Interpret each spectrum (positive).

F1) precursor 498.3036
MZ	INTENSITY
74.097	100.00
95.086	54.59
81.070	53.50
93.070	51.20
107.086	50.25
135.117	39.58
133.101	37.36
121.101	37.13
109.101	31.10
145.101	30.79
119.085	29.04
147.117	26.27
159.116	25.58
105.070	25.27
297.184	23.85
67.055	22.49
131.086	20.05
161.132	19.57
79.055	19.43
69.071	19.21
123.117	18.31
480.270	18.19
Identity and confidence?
By mass alone: 161.132 C12H17+, 119.085 C9H11+, 109.101 C8H13+, 107.086 C8H11+, 105.070 C8H9+, 95.086 C7H11+, 93.070 C7H9+, 81.070 C6H9+, 79.055 C6H7+. It comes off at 6.8 min.

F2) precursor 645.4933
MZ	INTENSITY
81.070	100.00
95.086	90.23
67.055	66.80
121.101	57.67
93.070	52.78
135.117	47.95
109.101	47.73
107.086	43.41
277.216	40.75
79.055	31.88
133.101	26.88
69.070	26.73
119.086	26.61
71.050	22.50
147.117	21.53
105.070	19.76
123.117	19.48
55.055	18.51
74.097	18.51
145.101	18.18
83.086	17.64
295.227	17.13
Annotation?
By mass alone: 119.086 C9H11+, 109.101 C8H13+, 107.086 C8H11+, 105.070 C8H9+, 95.086 C7H11+, 93.070 C7H9+, 83.086 C6H11+, 81.070 C6H9+, 79.055 C6H7+. It comes off at 6.9 min.

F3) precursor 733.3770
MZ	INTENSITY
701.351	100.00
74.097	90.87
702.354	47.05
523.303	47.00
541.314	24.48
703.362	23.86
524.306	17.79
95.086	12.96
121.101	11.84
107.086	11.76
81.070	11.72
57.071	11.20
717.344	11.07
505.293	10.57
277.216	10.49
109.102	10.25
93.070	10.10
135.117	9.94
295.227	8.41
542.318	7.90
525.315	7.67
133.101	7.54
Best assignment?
Mass differences fit CH4O to 701.351. By mass alone: 109.102 C8H13+, 107.086 C8H11+, 95.086 C7H11+, 81.070 C6H9+. It comes off at 6.9 min.

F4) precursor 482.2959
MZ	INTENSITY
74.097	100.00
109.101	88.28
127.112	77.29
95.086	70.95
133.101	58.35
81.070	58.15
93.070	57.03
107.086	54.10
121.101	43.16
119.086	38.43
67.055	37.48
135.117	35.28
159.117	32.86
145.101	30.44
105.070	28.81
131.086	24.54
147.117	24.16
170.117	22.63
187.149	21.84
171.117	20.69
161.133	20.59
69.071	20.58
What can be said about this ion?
By mass alone: 171.117 C13H15+, 161.133 C12H17+, 127.112 C8H15O+, 119.086 C9H11+, 109.101 C8H13+, 107.086 C8H11+, 105.070 C8H9+, 95.086 C7H11+, 93.070 C7H9+, 81.070 C6H9+. It comes off at 6.7 min.

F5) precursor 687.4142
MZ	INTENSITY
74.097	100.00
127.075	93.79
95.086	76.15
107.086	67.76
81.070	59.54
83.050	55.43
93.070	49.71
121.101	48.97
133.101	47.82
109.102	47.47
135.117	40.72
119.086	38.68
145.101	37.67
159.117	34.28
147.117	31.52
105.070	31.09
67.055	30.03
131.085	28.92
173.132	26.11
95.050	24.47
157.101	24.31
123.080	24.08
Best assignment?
By mass alone: 173.132 C13H17+, 127.075 C7H11O2+, 123.080 C8H11O+, 119.086 C9H11+, 109.102 C8H13+, 107.086 C8H11+, 105.070 C8H9+, 95.086 C7H11+, 95.050 C6H7O+, 93.070 C7H9+, 83.050 C5H7O+, 81.070 C6H9+. It comes off at 6.9 min.

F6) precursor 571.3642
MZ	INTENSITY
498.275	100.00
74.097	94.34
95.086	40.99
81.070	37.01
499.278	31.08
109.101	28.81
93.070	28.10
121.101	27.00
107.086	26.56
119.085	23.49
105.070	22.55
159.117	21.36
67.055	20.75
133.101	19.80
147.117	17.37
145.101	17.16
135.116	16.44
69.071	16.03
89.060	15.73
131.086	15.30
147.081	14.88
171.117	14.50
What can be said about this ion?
By mass alone: 171.117 C13H15+, 119.085 C9H11+, 109.101 C8H13+, 107.086 C8H11+, 105.070 C8H9+, 95.086 C7H11+, 89.060 C4H9O2+. It comes off at 6.7 min.

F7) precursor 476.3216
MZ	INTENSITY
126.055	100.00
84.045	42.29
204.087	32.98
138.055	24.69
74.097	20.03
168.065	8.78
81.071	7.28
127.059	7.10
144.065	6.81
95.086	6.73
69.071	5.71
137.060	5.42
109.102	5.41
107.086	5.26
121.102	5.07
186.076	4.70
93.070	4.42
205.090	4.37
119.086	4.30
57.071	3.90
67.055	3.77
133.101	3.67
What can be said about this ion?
Tentative formulas, best first: C24H46NO8+ (76% of fragment height). If C24H46NO8+: fragments: 204.087 C8H14NO5+, 186.076 C8H12NO4+, 168.065 C8H10NO3+, 137.060 C8H9O2+, 119.086 C9H11+, 109.102 C8H13+, 107.086 C8H11+, 95.086 C7H11+, 93.070 C7H9+, 81.071 C6H9+, 69.071 C5H9+. It comes off at 6.8 min.

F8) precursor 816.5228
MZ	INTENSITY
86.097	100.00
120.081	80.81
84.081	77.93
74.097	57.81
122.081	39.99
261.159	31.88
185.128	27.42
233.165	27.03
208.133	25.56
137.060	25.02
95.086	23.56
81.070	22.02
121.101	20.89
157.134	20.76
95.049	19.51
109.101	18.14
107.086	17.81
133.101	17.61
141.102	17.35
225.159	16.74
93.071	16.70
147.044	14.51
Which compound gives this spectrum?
By mass alone: 157.134 C8H17N2O+, 141.102 C7H13N2O+, 122.081 C4H12NO3+, 120.081 C8H10N+, 109.101 C8H13+, 107.086 C8H11+, 95.049 C6H7O+, 86.097 C5H12N+, 84.081 C5H10N+. It comes off at 6.8 min.

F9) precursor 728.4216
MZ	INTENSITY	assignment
74.097	100.00
95.086	39.79	C7H11+
107.086	34.91	C8H11+
93.070	30.13	C7H9+
109.101	29.64	C8H13+
81.071	28.37	C6H9+
121.101	28.08
119.086	24.60	C9H11+
133.101	21.22
105.070	20.79	C8H9+
135.117	20.68
145.101	20.41
147.116	17.88
67.055	17.31	C5H7+
171.117	17.08	C13H15+
149.096	16.98	C10H13O+
57.071	16.54	C4H9+
69.071	16.05	C5H9+
95.050	15.31	C6H7O+
159.117	15.25
161.133	15.00	C12H17+
185.133	14.36	C14H17+
Best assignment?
Ion formula probably C37H62NO13+. It comes off at 6.9 min.

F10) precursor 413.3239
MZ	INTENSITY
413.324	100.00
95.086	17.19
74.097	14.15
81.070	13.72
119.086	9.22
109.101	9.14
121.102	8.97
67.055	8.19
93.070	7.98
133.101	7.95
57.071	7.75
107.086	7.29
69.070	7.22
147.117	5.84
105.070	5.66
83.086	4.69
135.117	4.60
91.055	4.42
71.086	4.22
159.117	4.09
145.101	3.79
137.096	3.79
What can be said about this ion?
By mass alone: 137.096 C9H13O+, 119.086 C9H11+, 109.101 C8H13+, 107.086 C8H11+, 105.070 C8H9+, 95.086 C7H11+, 93.070 C7H9+, 91.055 C7H7+, 81.070 C6H9+. It comes off at 6.7 min.

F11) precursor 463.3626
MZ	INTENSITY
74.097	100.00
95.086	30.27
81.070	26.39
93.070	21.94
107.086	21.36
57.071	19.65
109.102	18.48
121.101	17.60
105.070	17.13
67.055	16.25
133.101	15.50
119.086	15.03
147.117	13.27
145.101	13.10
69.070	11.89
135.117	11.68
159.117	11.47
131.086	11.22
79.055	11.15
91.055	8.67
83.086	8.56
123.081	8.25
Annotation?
By mass alone: 123.081 C8H11O+, 119.086 C9H11+, 109.102 C8H13+, 107.086 C8H11+, 105.070 C8H9+, 95.086 C7H11+, 93.070 C7H9+, 91.055 C7H7+, 81.070 C6H9+. It comes off at 6.7 min.

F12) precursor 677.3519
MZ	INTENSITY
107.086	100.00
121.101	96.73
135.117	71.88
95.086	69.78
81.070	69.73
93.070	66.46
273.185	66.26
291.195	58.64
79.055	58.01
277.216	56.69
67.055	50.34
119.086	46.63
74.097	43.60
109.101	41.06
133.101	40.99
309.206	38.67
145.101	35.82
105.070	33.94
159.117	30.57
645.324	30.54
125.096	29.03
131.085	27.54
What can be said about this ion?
By mass alone: 125.096 C8H13O+, 119.086 C9H11+, 109.101 C8H13+, 107.086 C8H11+, 105.070 C8H9+, 95.086 C7H11+, 93.070 C7H9+, 81.070 C6H9+, 79.055 C6H7+, 74.097 C4H12N+. It comes off at 6.8 min.

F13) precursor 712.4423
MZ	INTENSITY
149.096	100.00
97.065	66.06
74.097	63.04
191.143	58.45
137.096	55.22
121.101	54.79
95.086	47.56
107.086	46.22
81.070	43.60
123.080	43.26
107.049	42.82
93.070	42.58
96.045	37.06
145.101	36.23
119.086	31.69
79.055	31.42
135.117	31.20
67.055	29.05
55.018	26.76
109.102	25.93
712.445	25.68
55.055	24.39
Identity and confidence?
By mass alone: 149.096 C10H13O+, 137.096 C9H13O+, 123.080 C8H11O+, 119.086 C9H11+, 109.102 C8H13+, 107.086 C8H11+, 107.049 C7H7O+, 97.065 C6H9O+, 96.045 C5H6NO+, 95.086 C7H11+, 93.070 C7H9+, 81.070 C6H9+, 79.055 C6H7+. It comes off at 6.9 min.

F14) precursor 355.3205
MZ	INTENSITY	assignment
95.086	100.00	C7H11+
81.070	98.49	C6H9+
57.071	73.10	C4H9+
69.070	66.60	C5H9+
67.055	60.50	C5H7+
109.101	49.19	C8H13+
107.086	46.58	C8H11+
93.070	39.16	C7H9+
121.101	38.43
137.060	38.16
83.086	36.04	C6H11+
135.117	28.91
74.097	28.71
55.055	27.88	C4H7+
97.065	23.29	C6H9O+
83.050	23.03	C5H7O+
79.055	22.61	C6H7+
169.158	22.00	C11H21O+
71.086	21.84	C5H11+
97.102	18.69	C7H13+
123.117	18.64
133.101	18.57
Annotation?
C22H43O3+; most likely C22H42O3 as [M+H]+. No structure assigned. It comes off at 6.7 min.

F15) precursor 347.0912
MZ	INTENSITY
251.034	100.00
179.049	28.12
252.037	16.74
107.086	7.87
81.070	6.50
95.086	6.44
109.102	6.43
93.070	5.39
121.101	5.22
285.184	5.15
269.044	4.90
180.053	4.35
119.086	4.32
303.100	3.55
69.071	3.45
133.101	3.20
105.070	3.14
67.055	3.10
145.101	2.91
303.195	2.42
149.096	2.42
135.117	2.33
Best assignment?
Tentative formulas, best first: C21H15O5+ (64% of fragment height); C13H19N2O7S+ (72% of fragment height). If C21H15O5+: fragments: 269.044 C15H9O5+, 179.049 C13H7O+. It comes off at 6.9 min.

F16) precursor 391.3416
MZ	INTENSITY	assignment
95.086	100.00	C7H11+
81.070	95.17	C6H9+
57.071	75.78	C4H9+
69.070	60.16	C5H9+
67.055	55.03	C5H7+
109.101	51.32	C8H13+
93.070	45.31	C7H9+
83.086	44.41	C6H11+
121.101	43.97
107.086	43.14	C8H11+
135.117	35.01
55.055	29.61	C4H7+
74.097	24.33
123.117	24.28
97.102	22.56	C7H13+
71.086	20.57	C5H11+
105.070	20.54	C8H9+
127.112	20.31	C8H15O+
97.065	20.26	C6H9O+
79.055	20.07	C6H7+
71.050	19.79	C4H7O+
133.101	18.24
What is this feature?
Ion formula probably C22H47O5+. The call may need more than this one scan. It comes off at 6.7 min.
Candidates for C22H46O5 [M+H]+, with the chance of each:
10% 2-[2-[2-(2-tetradecoxyethoxy)ethoxy]ethoxy]ethanol, CCCCCCCCCCCCCCOCCOCCOCCOCCO
90% something else

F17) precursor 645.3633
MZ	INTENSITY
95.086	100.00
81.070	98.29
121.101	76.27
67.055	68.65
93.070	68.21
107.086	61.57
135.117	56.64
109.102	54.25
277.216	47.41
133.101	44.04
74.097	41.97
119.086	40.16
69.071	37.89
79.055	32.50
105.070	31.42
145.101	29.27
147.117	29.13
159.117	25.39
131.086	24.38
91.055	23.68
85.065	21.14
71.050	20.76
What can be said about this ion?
By mass alone: 119.086 C9H11+, 109.102 C8H13+, 107.086 C8H11+, 105.070 C8H9+, 95.086 C7H11+, 93.070 C7H9+, 91.055 C7H7+. It comes off at 6.8 min.

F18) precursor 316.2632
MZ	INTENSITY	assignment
218.154	100.00	C14H20NO+
316.263	65.23	C21H34NO+ (precursor)
219.157	17.16
247.193	9.36
246.185	3.44
271.205	2.29
What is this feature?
Ion formula probably C21H34NO+. It comes off at 6.8 min.

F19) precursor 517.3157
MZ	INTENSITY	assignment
74.097	100.00
95.086	83.30	C7H11+
107.086	63.87	C8H11+
81.070	57.91	C6H9+
135.117	53.52
93.070	52.25	C7H9+
109.101	41.55	C8H13+
145.101	40.06
121.101	38.62
133.101	33.47
67.055	32.03	C5H7+
105.070	31.76	C8H9+
119.085	30.00	C9H11+
147.117	29.39
137.060	29.13	C8H9O2+
159.116	28.10
121.065	26.81	C8H9O+
131.085	24.29
79.055	22.77	C6H7+
279.232	22.38	C18H31O2+
173.133	21.96	C13H17+
149.096	21.85	C10H13O+
Which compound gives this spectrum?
Ion formula probably C30H45O7+. It comes off at 6.8 min.

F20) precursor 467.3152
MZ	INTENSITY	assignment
74.097	100.00
95.086	42.75	C7H11+
81.070	42.43	C6H9+
93.070	41.70	C7H9+
107.086	39.11	C8H11+
121.101	31.42
109.101	30.32	C8H13+
133.101	29.10
119.086	29.08	C9H11+
159.117	26.54
135.117	25.59
145.101	25.27
105.070	24.69	C8H9+
147.117	23.36
131.085	21.26
173.132	20.23	C13H17+
123.117	17.02
67.055	16.86	C5H7+
171.117	16.53	C13H15+
157.101	15.82	C12H13+
187.148	15.30	C14H19+
185.132	14.70	C14H17+
Annotation?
Ion formula C30H43O4+; adduct and structure open. This ion alone may not settle the call. It comes off at 6.8 min.

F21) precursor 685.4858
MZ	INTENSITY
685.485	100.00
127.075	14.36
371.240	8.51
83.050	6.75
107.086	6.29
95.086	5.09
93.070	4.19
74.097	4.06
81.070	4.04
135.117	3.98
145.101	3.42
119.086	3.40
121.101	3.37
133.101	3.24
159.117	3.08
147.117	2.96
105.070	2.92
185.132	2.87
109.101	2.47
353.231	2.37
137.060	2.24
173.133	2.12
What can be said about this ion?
By mass alone: 173.133 C13H17+, 127.075 C7H11O2+, 119.086 C9H11+, 109.101 C8H13+, 107.086 C8H11+, 105.070 C8H9+, 95.086 C7H11+, 93.070 C7H9+, 83.050 C5H7O+, 74.097 C4H12N+. It comes off at 6.8 min.

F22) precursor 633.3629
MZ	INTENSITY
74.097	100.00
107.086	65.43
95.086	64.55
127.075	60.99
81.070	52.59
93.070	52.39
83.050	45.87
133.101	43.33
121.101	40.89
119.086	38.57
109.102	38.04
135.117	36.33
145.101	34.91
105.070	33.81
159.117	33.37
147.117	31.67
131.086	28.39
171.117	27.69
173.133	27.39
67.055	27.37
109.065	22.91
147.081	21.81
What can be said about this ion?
By mass alone: 173.133 C13H17+, 171.117 C13H15+, 127.075 C7H11O2+, 119.086 C9H11+, 109.102 C8H13+, 109.065 C7H9O+, 107.086 C8H11+, 105.070 C8H9+, 95.086 C7H11+, 93.070 C7H9+, 83.050 C5H7O+. It comes off at 6.8 min.

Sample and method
Source given for the study: environmental samples
Mass spectrometer: Q Exactive HF
Preparation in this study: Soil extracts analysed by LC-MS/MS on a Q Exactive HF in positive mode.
Method: positive mode LC-MS/MS, Q Exactive HF
Material: forest soil
Setting: forest
Study: Tuebingen Forest Soil Meta-Metabolome
